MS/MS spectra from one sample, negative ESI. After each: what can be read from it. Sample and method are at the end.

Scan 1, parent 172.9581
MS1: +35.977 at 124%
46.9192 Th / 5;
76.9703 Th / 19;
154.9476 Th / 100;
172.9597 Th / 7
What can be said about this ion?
Reads as inorganic or metal-containing ion. It comes off at 1.1 min. Energy setting: 77.

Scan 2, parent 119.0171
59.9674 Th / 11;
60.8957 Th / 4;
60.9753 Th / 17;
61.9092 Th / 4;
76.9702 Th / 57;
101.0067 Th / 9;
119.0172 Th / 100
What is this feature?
Tentative composition C4H7O2S-. Likely class: Sulfonyls. The spectrum may be mixed. It comes off at 1.1 min. Energy setting: 77.
Peak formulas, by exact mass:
  m/z 60.9753 CHOS- loss of C3H6O
  m/z 76.9702 CHO2S- loss of C3H6
  m/z 101.0067 C4H5OS- loss of H2O
  m/z 119.0172 C4H7O2S- (precursor)

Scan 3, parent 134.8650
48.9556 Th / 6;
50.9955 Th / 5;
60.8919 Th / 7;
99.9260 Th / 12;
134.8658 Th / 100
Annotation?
Reads as inorganic or metal-containing ion. The spectrum may be mixed. It comes off at 1.1 min. Energy setting: 77.

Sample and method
Mass spectrometer: Thermo Orbitrap Exploris 240
Run details: run type: blank; material: Bacterial cells
Study: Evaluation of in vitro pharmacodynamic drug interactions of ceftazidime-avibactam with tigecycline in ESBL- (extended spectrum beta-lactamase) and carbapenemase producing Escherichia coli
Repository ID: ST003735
